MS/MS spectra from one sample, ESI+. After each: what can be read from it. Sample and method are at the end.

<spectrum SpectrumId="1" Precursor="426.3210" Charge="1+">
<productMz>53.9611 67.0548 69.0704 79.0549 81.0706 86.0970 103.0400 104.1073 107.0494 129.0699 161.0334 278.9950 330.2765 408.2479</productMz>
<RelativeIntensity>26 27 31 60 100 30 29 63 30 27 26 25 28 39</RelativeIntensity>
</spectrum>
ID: Best ion formula, uncertain: C24H44NO5+. Eluted at 312 s.
Peaks:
- 129.0699 C10H9+
- 107.0494 C7H7O+
- 104.1073 C5H14NO+
- 103.0400 C4H7O3+
- 86.0970 C5H12N+
- 81.0706 C6H9+
- 79.0549 C6H7+
- 69.0704 C5H9+
- 67.0548 C5H7+

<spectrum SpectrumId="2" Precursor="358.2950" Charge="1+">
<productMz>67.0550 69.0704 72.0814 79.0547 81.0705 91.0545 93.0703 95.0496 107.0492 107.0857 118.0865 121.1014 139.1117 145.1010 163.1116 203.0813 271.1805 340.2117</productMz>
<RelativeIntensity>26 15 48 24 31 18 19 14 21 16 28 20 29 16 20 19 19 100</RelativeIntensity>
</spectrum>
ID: The ion is C20H40NO4+. This scan alone may not settle the call. Eluted at 312 s.
Peaks:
- 163.1116 C11H15O+
- 145.1010 C11H13+
- 139.1117 C9H15O+
- 121.1014 C9H13+
- 118.0865 C5H12NO2+
- 107.0857 C8H11+
- 107.0492 C7H7O+
- 95.0496 C6H7O+
- 93.0703 C7H9+
- 91.0545 C7H7+
- 81.0705 C6H9+
- 79.0547 C6H7+
- 72.0814 C4H10N+
- 69.0704 C5H9+
- 67.0550 C5H7+

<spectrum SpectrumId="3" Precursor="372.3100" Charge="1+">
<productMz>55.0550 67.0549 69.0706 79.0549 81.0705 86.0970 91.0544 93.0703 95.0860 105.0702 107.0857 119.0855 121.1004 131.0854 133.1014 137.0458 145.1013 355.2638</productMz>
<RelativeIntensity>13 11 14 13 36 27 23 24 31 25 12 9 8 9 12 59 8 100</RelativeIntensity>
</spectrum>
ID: The ion is C21H42NO4+. This scan alone may not settle the call. Eluted at 312 s.
Peaks:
- 145.1013 C11H13+
- 133.1014 C10H13+
- 131.0854 C10H11+
- 121.1004 C9H13+
- 119.0855 C9H11+
- 107.0857 C8H11+
- 105.0702 C8H9+
- 95.0860 C7H11+
- 93.0703 C7H9+
- 91.0544 C7H7+
- 81.0705 C6H9+
- 79.0549 C6H7+
- 69.0706 C5H9+
- 67.0549 C5H7+
- 55.0550 C4H7+

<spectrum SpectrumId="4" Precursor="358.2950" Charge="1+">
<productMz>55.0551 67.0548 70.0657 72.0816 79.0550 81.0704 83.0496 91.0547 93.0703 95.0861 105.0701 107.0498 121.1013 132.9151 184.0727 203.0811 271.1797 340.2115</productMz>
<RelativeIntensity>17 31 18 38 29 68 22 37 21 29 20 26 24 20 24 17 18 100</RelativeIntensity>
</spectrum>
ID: The ion is C20H40NO4+. This scan alone may not settle the call. Eluted at 313 s.
Peaks:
- 121.1013 C9H13+
- 107.0498 C7H7O+
- 105.0701 C8H9+
- 95.0861 C7H11+
- 93.0703 C7H9+
- 91.0547 C7H7+
- 83.0496 C5H7O+
- 81.0704 C6H9+
- 79.0550 C6H7+
- 72.0816 C4H10N+
- 70.0657 C4H8N+
- 67.0548 C5H7+
- 55.0551 C4H7+

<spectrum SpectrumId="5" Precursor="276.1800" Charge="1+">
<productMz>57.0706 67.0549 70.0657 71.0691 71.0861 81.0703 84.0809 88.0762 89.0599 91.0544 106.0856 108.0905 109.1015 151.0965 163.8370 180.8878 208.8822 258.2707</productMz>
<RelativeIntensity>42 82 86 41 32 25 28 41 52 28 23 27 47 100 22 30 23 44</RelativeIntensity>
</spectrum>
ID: The ion is C13H26NO5+. This scan alone may not settle the call. Eluted at 315 s.
Peaks:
- 151.0965 C6H15O4+
- 109.1015 C8H13+
- 106.0856 C4H12NO2+
- 91.0544 C7H7+
- 89.0599 C4H9O2+
- 88.0762 C4H10NO+
- 84.0809 C5H10N+
- 81.0703 C6H9+
- 71.0861 C5H11+
- 70.0657 C4H8N+
- 67.0549 C5H7+
- 57.0706 C4H9+

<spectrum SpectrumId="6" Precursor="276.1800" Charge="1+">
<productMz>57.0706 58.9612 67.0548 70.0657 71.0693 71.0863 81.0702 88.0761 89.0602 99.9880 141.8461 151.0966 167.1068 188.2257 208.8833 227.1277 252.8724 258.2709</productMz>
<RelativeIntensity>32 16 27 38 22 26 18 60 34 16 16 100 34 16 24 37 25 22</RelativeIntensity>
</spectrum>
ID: Best ion formula, uncertain: C13H26NO5+. Eluted at 316 s.
Peaks:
- 227.1277 C12H19O4+
- 167.1068 C10H15O2+
- 151.0966 C6H15O4+
- 89.0602 C4H9O2+
- 81.0702 C6H9+
- 71.0863 C5H11+
- 67.0548 C5H7+
- 57.0706 C4H9+

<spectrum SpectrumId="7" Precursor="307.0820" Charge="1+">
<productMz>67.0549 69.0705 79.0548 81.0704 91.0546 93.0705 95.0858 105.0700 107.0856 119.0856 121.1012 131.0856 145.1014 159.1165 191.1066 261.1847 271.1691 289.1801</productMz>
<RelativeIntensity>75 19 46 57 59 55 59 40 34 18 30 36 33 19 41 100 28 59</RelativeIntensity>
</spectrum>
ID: By mass alone: 145.1014 C11H13+, 119.0856 C9H11+, 107.0856 C8H11+, 105.0700 C8H9+, 95.0858 C7H11+, 93.0705 C7H9+, 91.0546 C7H7+, 81.0704 C6H9+, 79.0548 C6H7+, 69.0705 C5H9+, 67.0549 C5H7+. Possible markers: 91.0546 (benzyl or tropylium). Formula: undetermined. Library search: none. Eluted at 317 s.

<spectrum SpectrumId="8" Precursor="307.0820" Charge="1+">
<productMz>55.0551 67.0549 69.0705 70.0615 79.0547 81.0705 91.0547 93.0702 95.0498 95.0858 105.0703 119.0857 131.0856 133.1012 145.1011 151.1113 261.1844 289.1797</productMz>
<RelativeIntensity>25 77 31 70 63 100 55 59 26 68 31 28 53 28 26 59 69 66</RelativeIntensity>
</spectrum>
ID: Best ion formula, uncertain: C15H15O7+. This spectrum alone may not be enough to confirm it. Eluted at 318 s.
Peaks:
- 145.1011 C11H13+
- 131.0856 C10H11+
- 119.0857 C9H11+
- 105.0703 C8H9+
- 95.0858 C7H11+
- 95.0498 C6H7O+
- 93.0702 C7H9+
- 91.0547 C7H7+
- 81.0705 C6H9+
- 79.0547 C6H7+
- 69.0705 C5H9+
- 67.0549 C5H7+
- 55.0551 C4H7+

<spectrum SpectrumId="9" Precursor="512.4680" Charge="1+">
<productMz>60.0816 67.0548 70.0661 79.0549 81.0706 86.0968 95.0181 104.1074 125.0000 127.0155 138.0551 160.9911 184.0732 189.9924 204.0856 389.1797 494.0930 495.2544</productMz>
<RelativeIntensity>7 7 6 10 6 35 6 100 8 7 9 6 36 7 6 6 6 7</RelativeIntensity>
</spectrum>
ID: By mass alone: 104.1074 C5H14NO+, 86.0968 C5H12N+, 81.0706 C6H9+, 79.0549 C6H7+, 70.0661 C4H8N+, 67.0548 C5H7+, 60.0816 C3H10N+. Possible markers: 104.1074 (choline). Formula: undetermined. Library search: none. Eluted at 319 s.

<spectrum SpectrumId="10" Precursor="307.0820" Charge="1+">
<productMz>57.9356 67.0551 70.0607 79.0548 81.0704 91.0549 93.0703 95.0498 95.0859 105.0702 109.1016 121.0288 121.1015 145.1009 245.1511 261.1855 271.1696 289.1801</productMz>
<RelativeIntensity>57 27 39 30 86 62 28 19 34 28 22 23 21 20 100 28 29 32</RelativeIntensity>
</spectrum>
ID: Best ion formula, uncertain: C15H15O7+. This spectrum alone may not be enough to confirm it. Eluted at 319 s.
Peaks:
- 145.1009 C11H13+
- 121.0288 C7H5O2+
- 105.0702 C8H9+
- 95.0859 C7H11+
- 95.0498 C6H7O+
- 93.0703 C7H9+
- 91.0549 C7H7+
- 81.0704 C6H9+
- 79.0548 C6H7+
- 67.0551 C5H7+

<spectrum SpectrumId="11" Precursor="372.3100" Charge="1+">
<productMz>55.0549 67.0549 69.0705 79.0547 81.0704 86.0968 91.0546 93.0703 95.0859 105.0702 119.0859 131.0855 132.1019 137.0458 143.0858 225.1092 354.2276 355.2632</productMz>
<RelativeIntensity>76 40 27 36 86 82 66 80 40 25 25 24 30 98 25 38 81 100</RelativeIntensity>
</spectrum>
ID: Best ion formula, uncertain: C21H42NO4+. This scan alone may not settle the call. Eluted at 320 s.
Peaks:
- 143.0858 C11H11+
- 131.0855 C10H11+
- 119.0859 C9H11+
- 105.0702 C8H9+
- 95.0859 C7H11+
- 93.0703 C7H9+
- 91.0546 C7H7+
- 81.0704 C6H9+
- 79.0547 C6H7+
- 69.0705 C5H9+
- 67.0549 C5H7+
- 55.0549 C4H7+

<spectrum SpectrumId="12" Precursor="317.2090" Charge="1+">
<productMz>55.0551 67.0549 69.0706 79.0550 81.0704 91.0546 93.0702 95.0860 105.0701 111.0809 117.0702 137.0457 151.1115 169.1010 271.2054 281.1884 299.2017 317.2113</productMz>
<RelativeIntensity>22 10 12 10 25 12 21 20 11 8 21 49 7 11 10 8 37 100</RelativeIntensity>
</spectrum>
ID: Neutral losses: 2 H2O to 281.1884, CH2O2 to 271.2054. By mass alone: 117.0702 C9H9+, 105.0701 C8H9+, 95.0860 C7H11+, 93.0702 C7H9+, 91.0546 C7H7+, 81.0704 C6H9+, 79.0550 C6H7+, 69.0706 C5H9+, 67.0549 C5H7+, 55.0551 C4H7+. Possible markers: 91.0546 (benzyl or tropylium). Formula: undetermined. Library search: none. Eluted at 321 s.

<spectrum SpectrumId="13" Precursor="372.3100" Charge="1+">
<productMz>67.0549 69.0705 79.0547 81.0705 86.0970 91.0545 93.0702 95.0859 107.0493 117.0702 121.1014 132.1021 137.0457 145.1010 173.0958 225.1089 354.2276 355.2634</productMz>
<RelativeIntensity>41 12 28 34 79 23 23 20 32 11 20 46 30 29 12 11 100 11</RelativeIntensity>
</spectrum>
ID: Best ion formula, uncertain: C21H42NO4+. This scan alone may not settle the call. Eluted at 321 s.
Peaks:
- 173.0958 C12H13O+
- 145.1010 C11H13+
- 132.1021 C6H14NO2+
- 121.1014 C9H13+
- 117.0702 C9H9+
- 107.0493 C7H7O+
- 95.0859 C7H11+
- 93.0702 C7H9+
- 91.0545 C7H7+
- 86.0970 C5H12N+
- 81.0705 C6H9+
- 79.0547 C6H7+
- 69.0705 C5H9+
- 67.0549 C5H7+

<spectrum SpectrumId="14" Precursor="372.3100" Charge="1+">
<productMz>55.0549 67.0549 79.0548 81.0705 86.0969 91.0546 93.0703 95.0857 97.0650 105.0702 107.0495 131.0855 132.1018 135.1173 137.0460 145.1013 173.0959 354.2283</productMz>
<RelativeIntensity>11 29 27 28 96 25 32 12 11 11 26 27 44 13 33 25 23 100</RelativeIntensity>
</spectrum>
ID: Best ion formula, uncertain: C21H42NO4+. This scan alone may not settle the call. Eluted at 322 s.
Peaks:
- 173.0959 C12H13O+
- 145.1013 C11H13+
- 135.1173 C10H15+
- 132.1018 C6H14NO2+
- 131.0855 C10H11+
- 107.0495 C7H7O+
- 105.0702 C8H9+
- 97.0650 C6H9O+
- 95.0857 C7H11+
- 93.0703 C7H9+
- 91.0546 C7H7+
- 86.0969 C5H12N+
- 81.0705 C6H9+
- 79.0548 C6H7+
- 67.0549 C5H7+
- 55.0549 C4H7+

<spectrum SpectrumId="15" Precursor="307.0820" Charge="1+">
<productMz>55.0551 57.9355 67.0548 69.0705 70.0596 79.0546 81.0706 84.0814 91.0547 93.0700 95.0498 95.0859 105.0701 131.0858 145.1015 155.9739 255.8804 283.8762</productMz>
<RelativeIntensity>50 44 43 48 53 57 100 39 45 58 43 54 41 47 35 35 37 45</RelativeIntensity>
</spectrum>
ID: By mass alone: 145.1015 C11H13+, 131.0858 C10H11+, 105.0701 C8H9+, 95.0859 C7H11+, 93.0700 C7H9+, 91.0547 C7H7+, 84.0814 C5H10N+, 81.0706 C6H9+, 79.0546 C6H7+, 69.0705 C5H9+, 67.0548 C5H7+, 55.0551 C4H7+. Possible markers: 91.0547 (benzyl or tropylium), 84.0814 (lysine or pipecolate immonium). Formula: undetermined. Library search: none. Eluted at 323 s.

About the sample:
Organism: Papio
Instrument: Q Exactive
Study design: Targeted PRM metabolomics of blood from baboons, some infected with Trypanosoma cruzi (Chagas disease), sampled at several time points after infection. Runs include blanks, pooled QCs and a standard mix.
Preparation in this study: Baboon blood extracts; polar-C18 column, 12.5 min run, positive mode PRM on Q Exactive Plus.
Material: blood
Method: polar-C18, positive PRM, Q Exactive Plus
Study: Massive UTEP BB Pos PRM 04192019
